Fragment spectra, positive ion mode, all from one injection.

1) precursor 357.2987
316.1965 353
315.1953 578
249.1844 412
188.1150 316
187.1111 999
177.0911 163
165.0913 345 C10H13O2+
161.0961 421 C11H13O+
135.1164 399 C10H15+
121.1010 428 C9H13+
121.0648 693 C8H9O+
109.1012 370 C8H13+
95.0856 546 C7H11+
83.0858 463 C6H11+
81.0704 479 C6H9+
69.0704 394 C5H9+
67.0547 289 C5H7+
57.0705 366 C4H9+
-> Ion formula C21H41O4+; adduct and structure open. Class: Glycerolipids. Confidence 1.00. Retention time: 9.7 min.

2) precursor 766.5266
292.2342 49
291.2303 358 C19H31O2+
248.2088 27
247.2047 402 C17H27O+
177.1118 62 C8H17O4+
165.0907 63 C10H13O2+
163.1116 62 C11H15O+
149.0959 62 C10H13O+
147.0798 172 C10H11O+
135.0796 42 C9H11O+
133.0854 448 C6H13O3+
131.0701 53 C6H11O3+
121.0645 183 C8H9O+
89.0599 999 C4H9O2+
87.0443 296 C4H7O2+
85.1014 112 C6H13+
71.0860 188 C5H11+
57.0704 99 C4H9+
-> [M+NH4]+ of C39H72O13; a weak lead is CCCCCCCCCc1ccc(OCCOCCOCCOCCOCCOCCOCCOCCOCCOCCOCCOCCO)cc1 or something close to it. Confidence 0.52. Retention time: 9.7 min.
Candidates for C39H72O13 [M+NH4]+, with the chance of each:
- CCCCCCCCCc1ccc(OCCOCCOCCOCCOCCOCCOCCOCCOCCOCCOCCOCCO)cc1 (0.33)
- CCCCCCC(C)(C)c1ccc(OCCOCCOCCOCCOCCOCCOCCOCCOCCOCCOCCOCCO)cc1 (0.04)
- not listed (0.63)

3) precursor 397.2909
397.2909 999 C21H42NaO5+ (precursor)
232.9269 73
171.0329 77
145.0632 73
125.9177 64
95.0860 64 C7H11+
89.0600 366
71.0860 65 C5H11+
-> Likely the lipid MG 18:0;O (C21H42O5, [M+Na]+). Another ion of the same compound would help confirm this. Confidence 0.79. Retention time: 9.8 min.

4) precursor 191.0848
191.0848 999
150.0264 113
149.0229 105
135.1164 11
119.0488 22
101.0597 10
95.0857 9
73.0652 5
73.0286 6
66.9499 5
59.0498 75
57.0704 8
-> Fragments with one fitting formula: 95.0857 C7H11+, 59.0498 C3H7O+, 57.0704 C4H9+. No confident formula. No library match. Retention time: 9.7 min.

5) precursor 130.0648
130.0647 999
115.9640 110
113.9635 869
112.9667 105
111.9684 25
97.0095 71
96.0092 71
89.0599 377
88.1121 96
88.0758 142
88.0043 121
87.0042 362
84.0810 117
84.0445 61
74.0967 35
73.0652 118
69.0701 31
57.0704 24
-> Ion formula probably C9H8N+. This spectrum alone may not be enough to confirm it. Some main peaks are unassigned, so the spectrum may be mixed. Retention time: 9.7 min.

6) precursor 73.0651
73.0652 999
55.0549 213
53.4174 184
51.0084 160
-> Ion formula C4H9O+; adduct and structure open. A better scan would help confirm this. Retention time: 9.8 min.

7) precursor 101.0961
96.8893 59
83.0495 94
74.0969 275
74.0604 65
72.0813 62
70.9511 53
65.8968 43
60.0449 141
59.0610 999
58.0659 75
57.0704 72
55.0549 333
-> Ion formula probably C6H13O+. Some main peaks are unassigned, so the spectrum may be mixed. Retention time: 9.7 min.

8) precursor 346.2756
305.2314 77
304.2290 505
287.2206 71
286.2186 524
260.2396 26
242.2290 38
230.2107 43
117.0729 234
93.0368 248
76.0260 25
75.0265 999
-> Losses from the precursor: C3H6 to 304.2290. Ranked ion formulas (unconfirmed): C19H40NO2S+ (score 0.17, explains 82%). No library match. Retention time: 9.7 min.

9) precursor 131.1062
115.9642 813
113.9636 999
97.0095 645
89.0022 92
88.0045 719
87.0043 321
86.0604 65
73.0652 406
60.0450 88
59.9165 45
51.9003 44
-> Likely formula C7H14O2 ([M+H]+, ion C7H15O2+). Some main peaks are unassigned, so the spectrum may be mixed. Retention time: 9.8 min.

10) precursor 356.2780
316.1988 132
315.1936 912
269.1907 160
249.1847 284
227.1264 72 C12H19O4+
188.1149 57
187.1112 999 C13H15O+
177.0908 148 C11H13O2+
165.0907 233 C10H13O2+
161.0959 210 C11H13O+
149.1317 61 C11H17+
121.1007 60 C9H13+
121.0649 357 C8H9O+
95.0858 167 C7H11+
89.0599 61
83.0859 55 C6H11+
81.0701 64 C6H9+
57.0704 80 C4H9+
-> [M+NH4]+ of C20H34O4; best candidate, uncertain: 1,4-bis(2-tert-butylperoxypropan-2-yl)benzene, CC(C)(C)OOC(C)(C)c1ccc(C(C)(C)OOC(C)(C)C)cc1. A better scan would help confirm this. Confidence 0.50. Retention time: 9.7 min.
Candidates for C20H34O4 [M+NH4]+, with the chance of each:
- 1,4-bis(2-tert-butylperoxypropan-2-yl)benzene, CC(C)(C)OOC(C)(C)c1ccc(C(C)(C)OOC(C)(C)C)cc1 (0.50)
- not listed (0.50)

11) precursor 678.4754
516.2925 41
506.4380 40
370.2549 33
291.9905 34
291.2304 366 C19H31O2+
247.2050 401 C17H27O+
243.0766 35
165.0910 116 C10H13O2+
149.0958 60 C10H13O+
147.0801 161 C10H11O+
133.0853 489 C6H13O3+
131.0702 33
121.0646 268 C8H9O+
89.0600 999 C4H9O2+
87.0442 217 C4H7O2+
75.0266 33
71.0860 171 C5H11+
57.0706 101 C4H9+
-> [M+NH4]+ of C35H64O11; a weak lead is CC(C)CCCCCCc1ccc(OCCOCCOCCOCCOCCOCCOCCOCCOCCOCCO)cc1 or something close to it. Class: Phenol ethers. Confidence 0.52. Retention time: 9.7 min.
Candidates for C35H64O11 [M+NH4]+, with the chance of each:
- CCCCCCCCCc1ccc(OCCOCCOCCOCCOCCOCCOCCOCCOCCOCCO)cc1 (0.29)
- CCCCCCC(C)(C)c1ccc(OCCOCCOCCOCCOCCOCCOCCOCCOCCOCCO)cc1 (0.14)
- CC(C)C(C)CC(C)(C)c1ccc(OCCOCCOCCOCCOCCOCCOCCOCCOCCOCCO)cc1 (0.06)
- CC(C)CCCCCCc1ccc(OCCOCCOCCOCCOCCOCCOCCOCCOCCOCCO)cc1 (0.03)
- not listed (0.48)

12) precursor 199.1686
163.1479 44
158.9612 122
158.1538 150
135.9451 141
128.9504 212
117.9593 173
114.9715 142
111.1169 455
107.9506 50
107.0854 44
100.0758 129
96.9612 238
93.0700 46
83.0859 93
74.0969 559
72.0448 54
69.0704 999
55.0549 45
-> Ion formula C12H23O2+; adduct and structure open. A better scan would help confirm this. Some main peaks are unassigned, so the spectrum may be mixed. Retention time: 9.8 min.

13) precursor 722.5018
292.2336 26
291.2305 425 C19H31O2+
273.2196 28
247.2047 478 C17H27O+
191.1060 27
177.1118 57 C8H17O4+
165.0906 91 C10H13O2+
163.1114 57 C11H15O+
149.0958 65 C10H13O+
147.0799 109 C10H11O+
133.0855 534 C6H13O3+
131.0700 63 C6H11O3+
121.0646 183 C8H9O+
89.0600 999 C4H9O2+
87.0443 316 C4H7O2+
85.1015 113 C6H13+
71.0860 184 C5H11+
57.0706 96 C4H9+
-> [M+NH4]+ of C37H68O12; a weak lead is CCCCCCCCCc1ccc(OCCOCCOCCOCCOCCOCCOCCOCCOCCOCCOCCO)cc1 or something close to it. Class: Phenol ethers. Confidence 0.53. Retention time: 9.7 min.
Candidates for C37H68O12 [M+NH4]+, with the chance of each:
- CCCCCCCCCc1ccc(OCCOCCOCCOCCOCCOCCOCCOCCOCCOCCOCCO)cc1 (0.37)
- CCCCCCC(C)(C)c1ccc(OCCOCCOCCOCCOCCOCCOCCOCCOCCOCCOCCO)cc1 (0.11)
- CCC(C)CCC(CC)c1ccc(OCCOCCOCCOCCOCCOCCOCCOCCOCCOCCOCCO)cc1 (0.06)
- not listed (0.46)

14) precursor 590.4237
539.9257 51
538.9302 80
537.9490 76
536.9487 104
520.9180 102
437.2174 54
291.2295 467
247.2049 421 C17H27O+
228.2403 57
165.0905 201 C10H13O2+
147.0801 88 C10H11O+
133.0851 322
121.0645 331 C8H9O+
89.0599 999
87.0444 214 C4H7O2+
85.1016 55 C6H13+
71.0860 303 C5H11+
57.0704 61 C4H9+
-> [M+NH4]+ of C31H56O9; a weak lead is CCCCCCCCCc1ccc(OCCOCCOCCOCCOCCOCCOCCOCCO)cc1 or something close to it. Class: Phenol ethers. Confidence 0.53. Retention time: 9.8 min.
Candidates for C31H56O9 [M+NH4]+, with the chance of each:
- CCCCCCCCCc1ccc(OCCOCCOCCOCCOCCOCCOCCOCCO)cc1 (0.42)
- CCCCCCC(C)(C)c1ccc(OCCOCCOCCOCCOCCOCCOCCOCCO)cc1 (0.07)
- CCC(C)CCC(CC)c1ccc(OCCOCCOCCOCCOCCOCCOCCOCCO)cc1 (0.03)
- not listed (0.48)

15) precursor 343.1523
301.1402 169
165.0911 26
164.0785 26
163.0748 999 C10H11O2+
105.0335 712 C7H5O+
98.9843 35
81.0701 22
-> [M+H]+ of C20H22O5; best candidate, uncertain: Di(propylene glycol) dibenzoate, CC(COCC(C)OC(=O)c1ccccc1)OC(=O)c1ccccc1. Class: Benzene and substituted derivatives. Confidence 0.60. Retention time: 9.8 min.
Candidates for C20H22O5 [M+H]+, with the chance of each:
- Di(propylene glycol) dibenzoate, CC(COCC(C)OC(=O)c1ccccc1)OC(=O)c1ccccc1 (0.60)
- 2-(2-benzoyloxypropoxy)propyl benzoate, CC(COC(=O)c1ccccc1)OCC(C)OC(=O)c1ccccc1 (0.11)
- 3-(3-benzoyloxypropoxy)propyl benzoate, O=C(OCCCOCCCOC(=O)c1ccccc1)c1ccccc1 (0.10)
- 2-(1-benzoyloxypropan-2-yloxy)propyl benzoate, CC(COC(=O)c1ccccc1)OC(C)COC(=O)c1ccccc1 (0.09)
- not listed (0.10)

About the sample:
The study covers: Bacteria, Fungi
Mass spectrometer: Q Exactive Plus
Preparation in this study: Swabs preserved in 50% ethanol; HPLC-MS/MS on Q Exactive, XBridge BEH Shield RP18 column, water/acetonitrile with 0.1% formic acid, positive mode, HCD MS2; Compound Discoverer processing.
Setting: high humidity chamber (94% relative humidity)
Material: building material coupon swab
Dataset: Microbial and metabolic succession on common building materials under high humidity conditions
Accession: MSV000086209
